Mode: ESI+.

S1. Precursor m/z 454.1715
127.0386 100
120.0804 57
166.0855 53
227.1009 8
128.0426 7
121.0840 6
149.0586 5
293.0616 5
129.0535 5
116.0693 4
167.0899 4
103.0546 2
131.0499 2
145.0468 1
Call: C21H28NO10+; most likely C21H27NO10 as [M+H]+. No structure assigned. This scan alone may not settle the call. RT 32 s.
Fragment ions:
- 166.0855 = C9H12NO2+
- 149.0586 = C9H9O2+
- 129.0535 = C6H9O3+
- 127.0386 = C6H7O3+
- 120.0804 = C8H10N+
Structure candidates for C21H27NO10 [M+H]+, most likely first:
- OC1COC(OCC2OC(OCc3ccc4ccccc4n3)C(O)C(O)C2O)C(O)C1O (in silico) (11%)
- OC1COC(OCC2OC(OCc3ccc4cccnc4c3)C(O)C(O)C2O)C(O)C1O (in silico) (3%)
- not listed (86%)

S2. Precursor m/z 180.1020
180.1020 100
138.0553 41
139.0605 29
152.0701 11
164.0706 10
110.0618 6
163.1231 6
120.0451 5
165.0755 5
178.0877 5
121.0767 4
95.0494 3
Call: Tentative composition C10H14NO2+. Possibly formed in the source. RT 50 s.
Fragment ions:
- 180.1020 = C10H14NO2+ precursor
- 164.0706 = C9H10NO2+ (CH4 lost)
- 152.0701 = C8H10NO2+ (C2H4 lost)
- 138.0553 = C7H8NO2+ (C3H6 lost)
- 120.0451 = C7H6NO+ (C3H8O lost)
- 95.0494 = C6H7O+ (C4H7NO lost)

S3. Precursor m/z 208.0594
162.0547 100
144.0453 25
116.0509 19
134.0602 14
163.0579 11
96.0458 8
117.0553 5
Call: Tentative composition C10H10NO4+. Another ion of the same compound would help confirm this. RT 98 s.
Fragment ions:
- 162.0547 = C9H8NO2+ (CH2O2 lost)
- 134.0602 = C8H8NO+ (C2H2O3 lost)

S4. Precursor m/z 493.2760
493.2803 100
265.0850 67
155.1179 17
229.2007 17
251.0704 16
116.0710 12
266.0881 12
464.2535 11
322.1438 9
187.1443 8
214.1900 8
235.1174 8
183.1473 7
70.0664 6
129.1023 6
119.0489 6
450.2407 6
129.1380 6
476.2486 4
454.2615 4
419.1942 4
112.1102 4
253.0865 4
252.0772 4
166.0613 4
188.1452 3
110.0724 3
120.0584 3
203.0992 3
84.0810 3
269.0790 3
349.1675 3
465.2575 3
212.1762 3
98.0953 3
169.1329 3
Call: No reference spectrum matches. Formula candidates: C23H37N6O6+ (score 0.10, explains 80%). Fragments with one fitting formula: 155.1179 C8H15N2O+, 129.1380 C7H17N2+, 129.1023 C6H13N2O+, 116.0710 C5H10NO2+. RT 207 s.

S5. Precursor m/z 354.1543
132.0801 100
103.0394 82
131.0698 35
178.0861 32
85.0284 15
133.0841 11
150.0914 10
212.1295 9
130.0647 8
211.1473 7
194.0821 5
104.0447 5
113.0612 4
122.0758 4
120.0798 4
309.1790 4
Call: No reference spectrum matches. Formula: undetermined. Fragments with one fitting formula: 150.0914 C9H12NO+, 132.0801 C9H10N+, 130.0647 C9H8N+, 103.0394 C4H7O3+, 85.0284 C4H5O2+. RT 207 s.

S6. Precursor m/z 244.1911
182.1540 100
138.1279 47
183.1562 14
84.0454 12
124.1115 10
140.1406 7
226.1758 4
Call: Tentative composition C13H26NO3+. RT 223 s.
Fragment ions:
- 182.1540 = C11H20NO+ (C2H6O2 lost)
- 138.1279 = C9H16N+
- 124.1115 = C8H14N+

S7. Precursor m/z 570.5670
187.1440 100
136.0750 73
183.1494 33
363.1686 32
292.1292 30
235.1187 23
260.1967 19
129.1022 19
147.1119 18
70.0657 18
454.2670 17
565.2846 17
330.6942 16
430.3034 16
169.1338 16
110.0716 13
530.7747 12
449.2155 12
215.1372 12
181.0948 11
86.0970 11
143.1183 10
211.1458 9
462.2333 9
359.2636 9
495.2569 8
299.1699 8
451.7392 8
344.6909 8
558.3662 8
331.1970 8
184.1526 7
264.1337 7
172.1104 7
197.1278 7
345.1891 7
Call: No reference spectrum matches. Formula: undetermined. Fragments with one fitting formula: 169.1338 C9H17N2O+, 147.1119 C6H15N2O2+, 143.1183 C7H15N2O+, 129.1022 C6H13N2O+, 86.0970 C5H12N+, 70.0657 C4H8N+. RT 236 s.

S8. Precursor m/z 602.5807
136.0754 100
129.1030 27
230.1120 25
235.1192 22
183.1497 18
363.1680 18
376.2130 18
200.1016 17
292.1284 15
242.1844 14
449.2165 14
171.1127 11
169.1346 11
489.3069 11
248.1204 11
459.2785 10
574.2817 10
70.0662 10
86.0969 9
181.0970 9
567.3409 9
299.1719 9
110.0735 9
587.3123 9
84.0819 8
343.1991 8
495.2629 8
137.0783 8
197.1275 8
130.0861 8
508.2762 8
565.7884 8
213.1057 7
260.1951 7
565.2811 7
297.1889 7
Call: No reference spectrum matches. Formula: undetermined. Fragments with one fitting formula: 171.1127 C8H15N2O2+, 130.0861 C6H12NO2+, 86.0969 C5H12N+. RT 237 s.

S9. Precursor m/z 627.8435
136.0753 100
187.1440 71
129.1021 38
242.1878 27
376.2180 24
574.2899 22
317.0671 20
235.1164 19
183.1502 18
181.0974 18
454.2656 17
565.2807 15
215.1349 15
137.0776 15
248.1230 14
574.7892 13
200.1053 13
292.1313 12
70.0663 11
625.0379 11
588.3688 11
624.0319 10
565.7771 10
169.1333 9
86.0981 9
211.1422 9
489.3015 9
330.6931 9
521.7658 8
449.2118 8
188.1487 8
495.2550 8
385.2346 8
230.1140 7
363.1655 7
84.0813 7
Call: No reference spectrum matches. Formula: undetermined. Fragments with one fitting formula: 169.1333 C9H17N2O+, 129.1021 C6H13N2O+, 84.0813 C5H10N+. RT 238 s.

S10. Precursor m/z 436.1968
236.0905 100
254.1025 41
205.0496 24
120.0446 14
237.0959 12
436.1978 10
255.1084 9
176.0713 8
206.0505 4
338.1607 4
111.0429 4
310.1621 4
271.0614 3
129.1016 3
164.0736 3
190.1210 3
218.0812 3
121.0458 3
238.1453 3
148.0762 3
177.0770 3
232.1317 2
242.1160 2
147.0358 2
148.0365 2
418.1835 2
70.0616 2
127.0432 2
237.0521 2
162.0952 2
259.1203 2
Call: Tentative composition C22H30NO8+. Another ion of the same compound would help confirm this. RT 243 s.
Fragment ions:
- 436.1978 = C22H30NO8+ precursor
- 338.1607 = C17H24NO6+ (C5H6O2 lost)
- 254.1025 = C12H16NO5+
- 236.0905 = C12H14NO4+
- 205.0496 = C11H9O4+

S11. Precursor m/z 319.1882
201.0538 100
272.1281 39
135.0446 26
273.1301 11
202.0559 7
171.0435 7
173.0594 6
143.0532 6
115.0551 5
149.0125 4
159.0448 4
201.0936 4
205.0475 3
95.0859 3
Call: Composition C17H28NaO4+; not identified further. Another ion of the same compound would help confirm this. Some main peaks are unassigned, so the spectrum may be mixed. RT 337 s.

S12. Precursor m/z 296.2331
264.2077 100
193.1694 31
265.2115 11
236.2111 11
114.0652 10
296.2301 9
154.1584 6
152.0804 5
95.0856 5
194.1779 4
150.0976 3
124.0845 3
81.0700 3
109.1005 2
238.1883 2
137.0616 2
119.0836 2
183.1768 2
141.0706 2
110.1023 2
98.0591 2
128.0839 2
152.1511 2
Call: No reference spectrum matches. Formula candidates: C16H30N3O2+ (score 0.52, explains 63%). If C16H30N3O2+: fragment formulas: 264.2077 C15H26N3O+, 236.2111 C14H26N3+, 193.1694 C12H21N2+, 154.1584 C10H20N+, 114.0652 C4H8N3O+, 95.0856 C7H11+. Mass differences fit C2H4O2 to 236.2111. RT 339 s.

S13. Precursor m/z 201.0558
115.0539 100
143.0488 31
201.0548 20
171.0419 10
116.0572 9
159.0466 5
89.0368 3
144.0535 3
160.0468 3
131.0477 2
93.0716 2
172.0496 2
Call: Tentative composition C12H9O3+. Possibly formed in the source. RT 365 s.
Fragment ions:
- 201.0548 = C12H9O3+ precursor
- 143.0488 = C10H7O+ (C2H2O2 lost)
- 115.0539 = C9H7+ (C3H2O3 lost)

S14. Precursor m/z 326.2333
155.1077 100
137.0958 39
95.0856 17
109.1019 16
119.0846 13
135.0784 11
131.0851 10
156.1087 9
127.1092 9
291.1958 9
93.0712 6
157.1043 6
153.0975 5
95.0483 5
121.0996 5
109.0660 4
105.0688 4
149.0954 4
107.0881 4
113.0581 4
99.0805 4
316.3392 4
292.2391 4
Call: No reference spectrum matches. Formula: undetermined. Fragments with one fitting formula: 137.0958 C9H13O+, 119.0846 C9H11+, 95.0856 C7H11+. RT 381 s.

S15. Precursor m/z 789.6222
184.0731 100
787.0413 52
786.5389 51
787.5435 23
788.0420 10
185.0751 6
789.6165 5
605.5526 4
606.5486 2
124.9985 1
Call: Tentative composition C44H87NO8P+. What was isolated is the M+1 isotope of that ion. RT 607 s.

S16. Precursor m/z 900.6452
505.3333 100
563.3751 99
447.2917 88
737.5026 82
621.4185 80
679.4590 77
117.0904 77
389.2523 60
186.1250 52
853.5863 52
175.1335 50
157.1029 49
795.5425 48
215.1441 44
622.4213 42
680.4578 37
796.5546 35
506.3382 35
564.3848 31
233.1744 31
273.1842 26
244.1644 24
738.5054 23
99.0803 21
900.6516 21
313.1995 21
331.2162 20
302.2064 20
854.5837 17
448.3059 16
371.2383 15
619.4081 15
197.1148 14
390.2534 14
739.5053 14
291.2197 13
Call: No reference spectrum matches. Formula: undetermined. Fragments with one fitting formula: 99.0803 C6H11O+. RT 658 s.

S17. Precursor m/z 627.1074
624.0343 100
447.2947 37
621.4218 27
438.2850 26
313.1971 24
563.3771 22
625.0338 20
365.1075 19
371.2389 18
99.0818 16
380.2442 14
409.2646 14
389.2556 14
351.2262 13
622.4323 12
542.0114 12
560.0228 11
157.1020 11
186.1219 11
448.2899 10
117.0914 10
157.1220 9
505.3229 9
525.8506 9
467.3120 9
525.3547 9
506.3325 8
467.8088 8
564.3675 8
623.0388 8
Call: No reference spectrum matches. Formula: undetermined. Fragments with one fitting formula: 157.1220 C9H17O2+, 117.0914 C6H13O2+. RT 666 s.

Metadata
Source given for the study: food metagenome
Instrument: maXis
Study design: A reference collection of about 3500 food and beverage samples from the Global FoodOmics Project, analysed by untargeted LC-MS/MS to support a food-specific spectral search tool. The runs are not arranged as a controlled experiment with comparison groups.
Extract: ethanol
Method: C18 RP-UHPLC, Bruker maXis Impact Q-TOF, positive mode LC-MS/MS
Material: food and beverage
Data set: Global Foodomics dataset 3500
